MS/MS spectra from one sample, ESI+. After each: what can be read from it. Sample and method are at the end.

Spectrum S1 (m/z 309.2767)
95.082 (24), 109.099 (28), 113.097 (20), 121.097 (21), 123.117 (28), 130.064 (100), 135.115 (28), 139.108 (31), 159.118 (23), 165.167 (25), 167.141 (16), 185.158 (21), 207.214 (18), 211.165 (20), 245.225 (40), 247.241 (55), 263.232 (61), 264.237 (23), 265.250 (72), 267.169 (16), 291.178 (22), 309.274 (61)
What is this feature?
Best ion formula, uncertain: C20H37O2+. Elutes at 3.6 min.

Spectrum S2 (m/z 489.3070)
86.098 (48), 120.079 (22, C8H10N+), 129.102 (21, C6H13N2O+), 195.025 (22), 199.145 (22, C15H19+), 229.151 (71, C11H21N2O3+), 250.195 (18), 261.157 (57, C15H21N2O2+), 262.163 (21, C12H24NO5+), 302.107 (20), 319.170 (19), 334.174 (22, C17H24N3O4+), 371.253 (19), 374.243 (100), 450.277 (22), 477.237 (19), 483.953 (22), 486.272 (23), 487.223 (20), 487.261 (23), 487.337 (19), 489.306 (61, C26H41N4O5+ precursor)
Identity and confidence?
Best ion formula, uncertain: C26H41N4O5+. A better scan would help confirm this. Confidence 0.81. Elutes at 3.7 min.

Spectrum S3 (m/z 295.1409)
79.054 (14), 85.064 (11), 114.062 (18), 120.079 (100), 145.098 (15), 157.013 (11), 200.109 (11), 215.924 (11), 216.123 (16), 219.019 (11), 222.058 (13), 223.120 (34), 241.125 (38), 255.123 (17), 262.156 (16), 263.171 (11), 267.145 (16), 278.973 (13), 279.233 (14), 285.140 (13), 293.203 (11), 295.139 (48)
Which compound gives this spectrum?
Composition C18H19N2O2+; not identified further. A better scan would help confirm this. Elutes at 4.0 min.

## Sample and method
Organism or sample type: Mus musculus
Acquired on: maXis
Material: feces
Strain: C57Bl/6
Genotype: wild type
Antibiotics: none
Time: 11 months
Extract: ethanol-water (9:1)
Treatment: normal chow diet
Health: NASH,lean, adenomas
Method: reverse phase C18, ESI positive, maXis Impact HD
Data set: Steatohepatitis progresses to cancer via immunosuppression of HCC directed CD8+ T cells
